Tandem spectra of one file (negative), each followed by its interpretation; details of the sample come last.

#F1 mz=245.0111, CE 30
	(165.0539 100%) "C9H9O3- (SO3 lost)"
	(245.0109 21%) "C9H9O6S- precursor"
Call: Ion C9H9O6S-, likely [M-H]- of C9H10O6S; structure open. A better scan would help confirm this. RT 53 s.
Possible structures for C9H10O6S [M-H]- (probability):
Paeonol sulfate, COc1ccc(C(C)=O)c(OS(=O)(=O)O)c1 0.15
ethyl 4-hydroxybenzoate sulfate, CCOC(=O)c1ccc(OS(=O)(=O)O)cc1 0.03
something else 0.82

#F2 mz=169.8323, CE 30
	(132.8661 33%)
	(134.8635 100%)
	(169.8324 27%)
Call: Reads as inorganic or metal-containing ion. A better scan would help confirm this. RT 54 s.

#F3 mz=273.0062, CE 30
	(93.9766 2%)
	(122.0884 2%)
	(192.9949 12%) "C9H5O3S- (CH4O4 lost)"
	(193.0491 100%) "C10H9O4- (SO3 lost)"
	(193.0846 20%)
	(199.9152 6%)
	(252.7421 3%)
	(273.0058 26%) "C10H9O7S- precursor"
Call: Ion C10H9O7S-, likely [M-H]- of C10H10O7S; structure open. RT 56 s.

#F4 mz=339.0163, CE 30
	(215.0697 100%) "C13H11O3-"
	(259.0599 38%) "C14H11O5- (SO3 lost)"
	(339.0164 50%) "C14H11O8S- precursor"
Call: Tentative composition C14H11O8S-. RT 56 s.

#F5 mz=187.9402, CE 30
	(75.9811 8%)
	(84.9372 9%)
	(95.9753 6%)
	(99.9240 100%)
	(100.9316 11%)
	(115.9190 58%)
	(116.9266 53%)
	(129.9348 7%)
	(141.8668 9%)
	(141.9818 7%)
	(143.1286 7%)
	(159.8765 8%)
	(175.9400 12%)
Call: Reads as inorganic or metal-containing ion. RT 56 s.

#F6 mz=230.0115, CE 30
	(150.0543 100%) "C8H8NO2- (SO3 lost)"
	(230.0117 14%) "C8H8NO5S- precursor"
Call: Tentatively Paracetamol sulfate, CC(=O)Nc1ccc(OS(=O)(=O)O)cc1 (C8H9NO5S, [M-H]-). A better scan would help confirm this. RT 57 s.
Possible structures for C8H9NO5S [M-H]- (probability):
Paracetamol sulfate, CC(=O)Nc1ccc(OS(=O)(=O)O)cc1 0.52
3-methyl-3-nitrocyclohepta-1,4,6-triene-1-sulfonic acid, CC1([N+](=O)[O-])C=CC=CC(S(=O)(=O)O)=C1 0.03
(3-methoxycarbonylphenyl)sulfamic acid, COC(=O)c1cccc(NS(=O)(=O)O)c1 0.03
something else 0.42

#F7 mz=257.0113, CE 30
	(56.9624 3%)
	(93.8826 3%)
	(108.0692 3%)
	(148.9485 3%)
	(177.0175 29%) "C9H5O4- (CH4O2S lost)"
	(177.0541 100%) "C10H9O3- (SO3 lost)"
	(257.0118 41%) "C10H9O6S- precursor"
Call: Tentative composition C10H9O6S-. RT 58 s.
Possible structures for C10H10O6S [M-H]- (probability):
methyl 3-(4-sulfooxyphenyl)prop-2-enoate, COC(=O)C=Cc1ccc(OS(=O)(=O)O)cc1 0.09
(2,2-dimethyl-3-oxo-1-benzofuran-7-yl) hydrogen sulfate, CC1(C)Oc2c(OS(=O)(=O)O)cccc2C1=O 0.04
something else 0.87

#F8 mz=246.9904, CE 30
	(165.0180 7%) "C8H5O4- (H2O3S lost)"
	(167.0333 100%) "C8H7O4- (SO3 lost)"
	(167.0683 2%)
	(246.9906 18%) "C8H7O7S- precursor"
Call: Ion C8H7O7S-, likely [M-H]- of C8H8O7S; structure open. RT 58 s.
Possible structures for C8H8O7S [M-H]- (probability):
2,4-dihydroxyacetophenone-5-O-sulfate, CC(=O)c1cc(OS(=O)(=O)O)c(O)cc1O 0.13
4-methoxy-3-(sulfooxy)benzoic acid, COc1ccc(C(=O)O)cc1OS(=O)(=O)O 0.03
something else 0.84

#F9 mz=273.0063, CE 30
	(64.9569 2%)
	(64.9708 2%)
	(193.0490 100%) "C10H9O4- (SO3 lost)"
	(238.1644 3%)
	(238.7509 3%)
	(273.0066 16%) "C10H9O7S- precursor"
Call: Ion C10H9O7S-, likely [M-H]- of C10H10O7S; structure open. RT 59 s.
Possible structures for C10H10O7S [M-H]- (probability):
ferulic acid 4-sulfate, COc1cc(C=CC(=O)O)ccc1OS(=O)(=O)O 0.17
methyl 3-(4-hydroxy-3-sulfooxyphenyl)prop-2-enoate, COC(=O)C=Cc1ccc(O)c(OS(=O)(=O)O)c1 0.08
3-(4-hydroxy-3-methoxy-5-sulfophenyl)prop-2-enoic acid, COc1cc(C=CC(=O)O)cc(S(=O)(=O)O)c1O 0.04
Isoferulic acid 3-sulfate, COc1ccc(C=CC(=O)O)cc1OS(=O)(=O)O 0.04
something else 0.67

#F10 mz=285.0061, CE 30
	(161.0592 2%)
	(205.0491 100%) "C11H9O4- (SO3 lost)"
	(205.0841 4%)
	(285.0060 20%) "C11H9O7S- precursor"
Call: Ion C11H9O7S-, likely [M-H]- of C11H10O7S; structure open. RT 60 s.

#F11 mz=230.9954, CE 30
	(151.0383 100%) "C8H7O3- (SO3 lost)"
	(230.9953 16%) "C8H7O6S- precursor"
Call: Ion C8H7O6S-, likely [M-H]- of C8H8O6S; structure open. RT 60 s.

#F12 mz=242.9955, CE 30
	(163.0383 100%) "C9H7O3- (SO3 lost)"
	(242.9953 30%) "C9H7O6S- precursor"
Call: Ion C9H7O6S-, likely [M-H]- of C9H8O6S; structure open. A better scan would help confirm this. RT 61 s.
Possible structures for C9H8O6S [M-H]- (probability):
4-Hydroxycinnamic acid sulfate, O=C(O)C=Cc1ccc(OS(=O)(=O)O)cc1 0.18
something else 0.82

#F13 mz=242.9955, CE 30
	(163.0383 100%) "C9H7O3- (SO3 lost)"
	(163.0741 4%)
	(242.9955 27%) "C9H7O6S- precursor"
Call: Ion C9H7O6S-, likely [M-H]- of C9H8O6S; structure open. A better scan would help confirm this. RT 64 s.

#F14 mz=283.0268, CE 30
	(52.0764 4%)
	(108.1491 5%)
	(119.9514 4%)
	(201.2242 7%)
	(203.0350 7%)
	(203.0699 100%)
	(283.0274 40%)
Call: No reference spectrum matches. Formula candidates: C12H11O6S- 0.72. If right, neutral C12H12O6S, [M-H]-. Mass differences fit SO3 to 203.0699. RT 66 s.

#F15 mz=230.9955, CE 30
	(151.0383 100%) "C8H7O3- (SO3 lost)"
	(230.9952 18%) "C8H7O6S- precursor"
Call: Ion C8H7O6S-, likely [M-H]- of C8H8O6S; structure open. RT 68 s.

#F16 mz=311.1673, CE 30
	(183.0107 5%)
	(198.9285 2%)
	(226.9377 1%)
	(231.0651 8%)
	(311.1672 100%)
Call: Tentative composition C17H27O3S-. RT 74 s.

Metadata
MS platform: Thermo Q Exactive Plus Orbitrap
Preparation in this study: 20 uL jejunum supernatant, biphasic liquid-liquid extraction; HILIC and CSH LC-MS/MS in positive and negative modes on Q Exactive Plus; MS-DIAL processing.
Sample: method: HILIC, negative mode; run type: pooled QC; material: Jejunum
Study: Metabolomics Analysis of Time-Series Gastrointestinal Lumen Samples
